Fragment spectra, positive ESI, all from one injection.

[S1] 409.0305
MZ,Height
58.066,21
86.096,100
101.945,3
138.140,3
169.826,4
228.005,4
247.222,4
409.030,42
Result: Low-mass fragments fit 86.096 C5H12N+, 58.066 C3H8N+. Commonly read as 86.096 (leucine or isoleucine immonium), though other structures fit. Candidate ion formulas, none certain: C18H19BrClN2O2+ 0.10. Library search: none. Observed at 600 s.

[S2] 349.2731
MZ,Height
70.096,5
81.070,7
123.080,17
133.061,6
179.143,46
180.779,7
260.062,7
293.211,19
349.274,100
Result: Losses from the precursor: C4H8 to 293.211. Fragments: 293.211 C18H29O3+, 179.143 C12H19O+, 123.080 C8H11O+, 81.070 C6H9+. Ion C22H37O3+, likely [M+H]+ of C22H36O3; structure open. (p = 0.81). Observed at 666 s.
Ranked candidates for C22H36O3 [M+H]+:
12,15-Epoxy-13,14-dimethyleicosa-10,12,14-trienoic acid, CCCCCc1oc(C=CCCCCCCCCC(=O)O)c(C)c1C 0.38
not listed 0.62

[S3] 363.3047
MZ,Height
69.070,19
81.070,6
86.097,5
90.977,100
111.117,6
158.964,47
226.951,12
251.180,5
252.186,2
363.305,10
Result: Low-mass fragments fit 111.117 C8H15+, 81.070 C6H9+, 69.070 C5H9+. No formula scored well. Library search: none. Observed at 622 s.

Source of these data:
Source given for the study: environmental samples
Mass spectrometer: Q Exactive
Study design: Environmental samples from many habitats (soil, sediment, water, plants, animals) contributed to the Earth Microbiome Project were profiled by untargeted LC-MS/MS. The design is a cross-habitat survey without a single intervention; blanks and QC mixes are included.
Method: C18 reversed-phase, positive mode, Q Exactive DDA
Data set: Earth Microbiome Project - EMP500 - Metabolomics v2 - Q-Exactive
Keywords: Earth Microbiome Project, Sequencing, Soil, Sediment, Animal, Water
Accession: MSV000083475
